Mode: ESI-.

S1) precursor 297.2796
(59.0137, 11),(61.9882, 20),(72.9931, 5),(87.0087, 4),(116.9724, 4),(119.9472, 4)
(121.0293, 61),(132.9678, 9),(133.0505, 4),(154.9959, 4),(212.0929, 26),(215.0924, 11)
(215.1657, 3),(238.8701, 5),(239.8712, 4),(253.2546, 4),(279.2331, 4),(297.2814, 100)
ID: Ion formula C19H37O2-; adduct and structure open. The spectrum may be mixed. tR 25.7 min. Collision energy 30.

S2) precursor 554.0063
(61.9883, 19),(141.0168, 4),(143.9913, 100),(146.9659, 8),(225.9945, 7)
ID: Reads as salt cluster ion (C12H18NO15Na6-). tR 25.7 min. Collision energy 30.

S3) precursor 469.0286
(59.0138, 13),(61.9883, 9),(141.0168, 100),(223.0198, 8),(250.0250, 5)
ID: Reads as salt cluster ion (C12H18O12Na5-). tR 25.7 min. Collision energy 30.

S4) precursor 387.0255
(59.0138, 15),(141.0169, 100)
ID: Reads as salt cluster ion (C10H15O10Na4-). tR 25.7 min. Collision energy 30.

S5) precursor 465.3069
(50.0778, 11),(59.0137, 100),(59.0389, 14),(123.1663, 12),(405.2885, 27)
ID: Tentative formulas, best first: C24H41N4O5- 0.10. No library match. tR 25.8 min. Collision energy 30.

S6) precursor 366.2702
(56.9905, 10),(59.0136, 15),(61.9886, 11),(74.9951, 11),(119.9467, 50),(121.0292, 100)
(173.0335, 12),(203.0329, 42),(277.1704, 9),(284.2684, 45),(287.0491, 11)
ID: Formula: undetermined. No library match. The spectrum may be mixed. tR 25.7 min. Collision energy 30.

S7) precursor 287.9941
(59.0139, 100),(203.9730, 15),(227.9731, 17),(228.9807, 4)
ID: Mass differences fit C2H4O2 to 227.9731. Tentative formulas, best first: C8H8N3O5P2- 0.70. If right, neutral C8H9N3O5P2, [M-H]-. If C8H8N3O5P2-: peaks explained: 227.9731 C6H4N3O3P2-, 203.9730 C4H4N3O3P2-, 59.0139 C2H3O2-. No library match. tR 25.7 min. Collision energy 30.

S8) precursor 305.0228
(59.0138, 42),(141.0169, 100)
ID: Reads as salt cluster ion (C8H12O8Na3-). tR 25.7 min. Collision energy 30.

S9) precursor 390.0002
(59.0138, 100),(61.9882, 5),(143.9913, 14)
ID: Reads as salt cluster ion (C8H12NO11Na4-). The spectrum may be mixed. tR 25.7 min. Collision energy 30.

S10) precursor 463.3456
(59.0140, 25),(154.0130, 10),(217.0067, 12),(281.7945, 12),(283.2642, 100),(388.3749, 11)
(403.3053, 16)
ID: Tentative formulas, best first: C25H51O5S- 0.23. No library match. tR 25.7 min. Collision energy 30.

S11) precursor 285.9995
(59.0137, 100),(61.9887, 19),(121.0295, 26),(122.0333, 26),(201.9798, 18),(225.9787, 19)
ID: Mass differences fit C2H4O2 to 225.9787. Tentative formulas, best first: C6H10ClN3O6P- 0.11. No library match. tR 25.7 min. Collision energy 30.

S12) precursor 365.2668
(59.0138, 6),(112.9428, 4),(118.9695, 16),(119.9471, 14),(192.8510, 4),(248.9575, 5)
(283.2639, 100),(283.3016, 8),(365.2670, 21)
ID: Ion formula probably C20H38NaO4-. Another ion of the same compound would help confirm this. tR 25.7 min. Collision energy 30.
Assigned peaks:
- 59.0138 C2H3O2-
- 283.2639 C18H35O2- (loss of C2H3NaO2)
- 365.2670 precursor

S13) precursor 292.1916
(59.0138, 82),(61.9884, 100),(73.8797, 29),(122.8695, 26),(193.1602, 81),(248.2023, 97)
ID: Ion formula probably C17H26NO3-. Another ion of the same compound would help confirm this. The spectrum may be mixed. tR 25.7 min. Collision energy 30.
Assigned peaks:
- 59.0138 C2H3O2-
- 193.1602 C13H21O- (loss of C4H5NO2)
- 248.2023 C16H26NO- (loss of CO2)

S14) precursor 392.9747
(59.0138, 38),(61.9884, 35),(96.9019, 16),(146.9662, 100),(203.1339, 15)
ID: Reads as salt cluster ion (C6H9N2O12Na4-). tR 25.8 min. Collision energy 30.

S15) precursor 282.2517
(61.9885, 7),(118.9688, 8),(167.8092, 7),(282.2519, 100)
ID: Ion formula probably C18H33O2-. The selected precursor is its M+1 isotope peak. tR 25.7 min. Collision energy 30.

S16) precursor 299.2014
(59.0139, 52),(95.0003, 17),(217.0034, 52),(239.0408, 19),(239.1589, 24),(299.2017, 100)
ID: Ion formula probably C20H27O2-. This scan alone may not settle the call. The spectrum may be mixed. tR 25.7 min. Collision energy 30.

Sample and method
Sample origin: Caenorhabditis elegans
Instrument: Thermo Orbitrap ID-X Tribrid
Method: negative mode lipidomics, C18
Material: whole worms (day 1 adults)
Time: day 1 adult
Genotype: osm-8(dr170) mutant
Medium: NGM plates with OP50, 51 mM NaCl
Sample metadata: sample source: C.Elegans tissue
Data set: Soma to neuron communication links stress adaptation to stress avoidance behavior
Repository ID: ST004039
